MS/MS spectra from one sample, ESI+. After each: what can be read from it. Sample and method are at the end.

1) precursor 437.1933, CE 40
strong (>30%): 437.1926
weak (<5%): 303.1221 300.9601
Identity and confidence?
Ion formula probably C24H30NaO6+. A better scan would help confirm this. tR 444 s.

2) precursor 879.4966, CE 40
strong (>30%): 879.4974 [precursor] 286.9903
medium (5-30%): 461.2047 283.0187 [C6H13NaO9P+] 268.9803 124.9376
weak (<5%): 305.0016 142.9479
Annotation?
A weak lead: PI 36:5, C45H77O13P, [M+Na]+. A better scan would help confirm this. (p = 0.68). tR 444 s.

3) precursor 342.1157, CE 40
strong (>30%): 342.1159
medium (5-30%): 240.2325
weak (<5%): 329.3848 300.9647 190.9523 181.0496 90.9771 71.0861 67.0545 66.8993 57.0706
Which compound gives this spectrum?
Fragments with one fitting formula: 71.0861 C5H11+, 67.0545 C5H7+, 57.0706 C4H9+. tR 444 s.

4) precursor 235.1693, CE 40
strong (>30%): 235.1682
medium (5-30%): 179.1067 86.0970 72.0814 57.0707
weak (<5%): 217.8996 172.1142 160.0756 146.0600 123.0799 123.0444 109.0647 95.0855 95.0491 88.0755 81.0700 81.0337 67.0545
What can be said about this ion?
Precursor loses C4H8 to 179.1067. Fragments with one fitting formula: 123.0444 C7H7O2+, 95.0855 C7H11+, 86.0970 C5H12N+, 81.0700 C6H9+, 81.0337 C5H5O+, 72.0814 C4H10N+, 67.0545 C5H7+, 57.0707 C4H9+. tR 444 s.

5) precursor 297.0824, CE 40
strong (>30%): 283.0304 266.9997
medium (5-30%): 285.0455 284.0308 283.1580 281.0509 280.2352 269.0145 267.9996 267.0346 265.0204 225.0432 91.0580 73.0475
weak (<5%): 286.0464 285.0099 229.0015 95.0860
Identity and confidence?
Likely metal adduct ion. A better scan would help confirm this. (p = 0.78) The spectrum may be mixed. tR 444 s.

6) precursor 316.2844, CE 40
strong (>30%): 316.2844 [precursor] 106.0866 [C4H12NO2+] 60.0451 [C2H6NO+]
medium (5-30%): 298.2747 [C18H36NO2+ (loss of H2O)] 280.2638 [C18H34NO+ (loss of 2 H2O)] 216.1543 95.0859 [C7H11+] 88.0762 [C4H10NO+] 85.1015 [C6H13+] 81.0703 [C6H9+] 71.0862 [C5H11+] 70.0658 [C4H8N+] 69.0703 [C5H9+] 67.0550 [C5H7+] 57.0706 [C4H9+] 56.0502 [C3H6N+]
weak (<5%): 300.9644 83.0860 [C6H11+]
Annotation?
Ion C18H38NO3+, likely [M+H]+ of C18H37NO3; structure open. (p = 0.83) The spectrum may be mixed. tR 444 s.
Ranked candidates for C18H37NO3 [M+H]+: 2-(hydroxymethyl)-5-tridecylpyrrolidine-3,4-diol, CCCCCCCCCCCCCC1NC(CO)C(O)C1O, p=0.10; other, p=0.90

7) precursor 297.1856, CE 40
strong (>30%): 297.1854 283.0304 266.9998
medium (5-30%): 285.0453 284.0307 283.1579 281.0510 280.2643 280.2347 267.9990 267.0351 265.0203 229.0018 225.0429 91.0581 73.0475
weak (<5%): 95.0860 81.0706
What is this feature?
Ion formula probably C20H25O2+. This spectrum alone may not be enough to confirm it. Some main peaks are unassigned, so the spectrum may be mixed. The spectrum may be mixed. tR 444 s.

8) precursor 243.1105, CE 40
strong (>30%): 243.1104 [precursor]
medium (5-30%): 215.7988
weak (<5%): 229.0748 229.0015 211.0569 187.1483 173.1326 159.1166 [C12H15+ (loss of HN2NaO2)] 147.1168 [C11H15+ (loss of CHN2NaO2)] 145.1010 [C11H13+ (loss of CH3N2NaO2)] 131.0854 [C10H11+] 121.1011 [C9H13+] 119.0851 [C9H11+] 106.9507 95.0856 [C7H11+] 91.0547 [C7H7+] 81.0704 [C6H9+] 55.0548 [C4H7+]
Best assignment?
Composition C12H16N2NaO2+; not identified further. Another ion of the same compound would help confirm this. (p = 0.98). tR 444 s.

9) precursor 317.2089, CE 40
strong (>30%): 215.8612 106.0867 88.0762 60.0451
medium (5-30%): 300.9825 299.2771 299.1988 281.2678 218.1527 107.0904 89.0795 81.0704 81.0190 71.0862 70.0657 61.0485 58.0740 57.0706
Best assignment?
Fragments with one fitting formula: 106.0867 C4H12NO2+, 88.0762 C4H10NO+, 81.0704 C6H9+, 71.0862 C5H11+, 70.0657 C4H8N+, 60.0451 C2H6NO+, 57.0706 C4H9+. The spectrum may be mixed. tR 444 s.

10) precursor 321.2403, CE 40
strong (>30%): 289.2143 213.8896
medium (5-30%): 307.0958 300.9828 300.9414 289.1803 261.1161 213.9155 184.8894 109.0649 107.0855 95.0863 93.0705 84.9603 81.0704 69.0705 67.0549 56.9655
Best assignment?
Ion formula probably C18H34NaO3+. May be an in-source fragment. The spectrum may be mixed. tR 444 s.

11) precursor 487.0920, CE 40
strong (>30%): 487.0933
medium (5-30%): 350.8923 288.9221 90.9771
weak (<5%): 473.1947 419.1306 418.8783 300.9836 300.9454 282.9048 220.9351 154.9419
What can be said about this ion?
Likely inorganic or metal-containing ion. (p = 0.80) The spectrum may be mixed. tR 444 s.

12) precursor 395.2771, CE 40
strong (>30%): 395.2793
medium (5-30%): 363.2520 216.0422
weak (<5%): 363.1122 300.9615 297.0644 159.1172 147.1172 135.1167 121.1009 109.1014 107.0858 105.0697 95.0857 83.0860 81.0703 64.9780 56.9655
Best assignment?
Precursor loses CH4O to 363.2520. Fragments with one fitting formula: 159.1172 C12H15+, 147.1172 C11H15+, 135.1167 C10H15+, 121.1009 C9H13+, 109.1014 C8H13+, 107.0858 C8H11+, 105.0697 C8H9+, 95.0857 C7H11+, 83.0860 C6H11+, 81.0703 C6H9+. tR 444 s.

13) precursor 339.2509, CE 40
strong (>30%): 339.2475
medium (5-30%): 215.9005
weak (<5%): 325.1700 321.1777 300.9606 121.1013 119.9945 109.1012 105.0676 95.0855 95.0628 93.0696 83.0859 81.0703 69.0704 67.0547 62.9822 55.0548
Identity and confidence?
Fragments with one fitting formula: 121.1013 C9H13+, 109.1012 C8H13+, 95.0855 C7H11+, 93.0696 C7H9+, 83.0859 C6H11+, 81.0703 C6H9+, 69.0704 C5H9+, 67.0547 C5H7+, 55.0548 C4H7+. The spectrum may be mixed. tR 445 s.

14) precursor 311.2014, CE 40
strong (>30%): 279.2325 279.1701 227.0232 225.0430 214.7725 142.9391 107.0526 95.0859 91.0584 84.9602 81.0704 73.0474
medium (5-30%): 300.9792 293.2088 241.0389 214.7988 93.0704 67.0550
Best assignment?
Fragments with one fitting formula: 95.0859 C7H11+, 93.0704 C7H9+, 81.0704 C6H9+, 67.0550 C5H7+. The spectrum may be mixed. tR 445 s.

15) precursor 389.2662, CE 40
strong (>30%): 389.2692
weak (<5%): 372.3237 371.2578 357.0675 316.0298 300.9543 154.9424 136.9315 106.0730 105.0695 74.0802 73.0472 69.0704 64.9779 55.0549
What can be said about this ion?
Precursor loses H2O to 371.2578. Fragments with one fitting formula: 105.0695 C8H9+, 69.0704 C5H9+, 55.0549 C4H7+. tR 445 s.

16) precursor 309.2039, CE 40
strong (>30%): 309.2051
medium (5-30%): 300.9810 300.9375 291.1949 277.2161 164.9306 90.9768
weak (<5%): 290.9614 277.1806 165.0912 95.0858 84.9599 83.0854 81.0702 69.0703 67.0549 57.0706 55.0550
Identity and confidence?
Ion formula probably C16H30NaO4+. This spectrum alone may not be enough to confirm it. tR 445 s.

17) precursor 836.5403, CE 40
strong (>30%): 653.4731 [C41H66O4P+] 626.8992 300.9557 146.9819 [C2H5NaO4P+] 86.0970 [C5H12N+]
medium (5-30%): 217.1932 207.9977 [C3H8NNaO6P+] 95.0859 [C7H11+] 75.8995 71.0735
Best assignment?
Ion formula probably C44H80NNaO10P+. (p = 0.74). tR 445 s.

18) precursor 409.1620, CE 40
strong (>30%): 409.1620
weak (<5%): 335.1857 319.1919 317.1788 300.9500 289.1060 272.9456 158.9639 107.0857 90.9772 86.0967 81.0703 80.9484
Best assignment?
Fragments with one fitting formula: 107.0857 C8H11+, 86.0967 C5H12N+, 81.0703 C6H9+. tR 445 s.

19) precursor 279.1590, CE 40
strong (>30%): 149.0234 [C8H5O3+]
medium (5-30%): 250.9389 232.9283 219.0571 215.0965 201.0464 158.9279 123.1170 [C9H15+] 109.1015 [C8H13+] 95.0860 [C7H11+] 93.0703 [C7H9+] 84.9603 81.0705 [C6H9+] 80.9484 69.0705 [C5H9+] 67.0549 [C5H7+] 57.0707 [C4H9+] 55.0550 [C4H7+]
What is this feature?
[M+H]+ of C16H22O4; a weak lead is Dibutyl phthalate, CCCCOC(=O)c1ccccc1C(=O)OCCCC or something close to it. (p = 0.63) The spectrum may be mixed. tR 446 s.
Ranked candidates for C16H22O4 [M+H]+: Dibutyl phthalate, CCCCOC(=O)c1ccccc1C(=O)OCCCC, p=0.63; Diisobutyl phthalate, CC(C)COC(=O)c1ccccc1C(=O)OCC(C)C, p=0.06; other, p=0.31

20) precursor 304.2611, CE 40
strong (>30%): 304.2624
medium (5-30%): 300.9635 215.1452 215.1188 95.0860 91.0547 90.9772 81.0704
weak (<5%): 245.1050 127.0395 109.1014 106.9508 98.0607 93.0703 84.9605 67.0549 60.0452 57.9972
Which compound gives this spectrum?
Composition C18H35NNaO+; not identified further. Another ion of the same compound would help confirm this. tR 446 s.

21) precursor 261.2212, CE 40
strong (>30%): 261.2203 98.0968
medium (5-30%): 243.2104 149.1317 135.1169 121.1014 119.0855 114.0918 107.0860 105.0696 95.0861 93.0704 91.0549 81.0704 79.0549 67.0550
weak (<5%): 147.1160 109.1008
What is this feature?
Composition C18H29O+; not identified further. The spectrum may be mixed. tR 446 s.

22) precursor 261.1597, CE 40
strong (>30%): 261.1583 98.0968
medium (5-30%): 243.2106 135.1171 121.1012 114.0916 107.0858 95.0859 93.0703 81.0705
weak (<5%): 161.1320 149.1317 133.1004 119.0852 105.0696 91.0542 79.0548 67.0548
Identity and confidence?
Tentative formulas, best first: C15H21N2O2+ (score 0.92, explains 78%). Top candidate: [M+H]+ of C15H20N2O2. Under C15H21N2O2+: fragment formulas: 161.1320 C12H17+, 135.1171 C10H15+, 121.1012 C9H13+, 119.0852 C9H11+, 114.0916 C6H12NO+, 107.0858 C8H11+, 105.0696 C8H9+, 98.0968 C6H12N+, 95.0859 C7H11+, 93.0703 C7H9+, 91.0542 C7H7+, 81.0705 C6H9+, 79.0548 C6H7+, 67.0548 C5H7+. The spectrum may be mixed. tR 446 s.

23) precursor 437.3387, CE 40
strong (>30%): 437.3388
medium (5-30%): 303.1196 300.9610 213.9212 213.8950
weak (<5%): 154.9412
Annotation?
Composition C28H46NaO2+; not identified further. Another ion of the same compound would help confirm this. The spectrum may be mixed. tR 447 s.

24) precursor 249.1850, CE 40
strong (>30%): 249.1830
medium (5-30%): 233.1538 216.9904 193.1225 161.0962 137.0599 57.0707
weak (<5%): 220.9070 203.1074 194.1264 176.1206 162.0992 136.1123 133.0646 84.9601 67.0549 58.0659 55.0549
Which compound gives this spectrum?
Precursor loses C4H8 to 193.1225. Tentative formulas, best first: C16H25O2+ (score 0.76, explains 63%). Under C16H25O2+: assigned ions: 233.1538 C15H21O2+, 193.1225 C12H17O2+, 161.0962 C11H13O+, 137.0599 C8H9O2+, 133.0646 C9H9O+, 67.0549 C5H7+, 57.0707 C4H9+, 55.0549 C4H7+. tR 447 s.

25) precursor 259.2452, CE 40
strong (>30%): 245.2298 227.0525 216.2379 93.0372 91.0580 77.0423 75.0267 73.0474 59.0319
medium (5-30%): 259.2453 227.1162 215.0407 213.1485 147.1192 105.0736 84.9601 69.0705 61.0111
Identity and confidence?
Unknown. The spectrum may be mixed. tR 447 s.

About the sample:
Organism or sample type: Triticum aestivum
Acquired on: Thermo Q Exactive HF-X Orbitrap
Strain: Zhengmai 7698
Material: grain
Extract: 80% methanol
Method: positive polarity, C18
Sample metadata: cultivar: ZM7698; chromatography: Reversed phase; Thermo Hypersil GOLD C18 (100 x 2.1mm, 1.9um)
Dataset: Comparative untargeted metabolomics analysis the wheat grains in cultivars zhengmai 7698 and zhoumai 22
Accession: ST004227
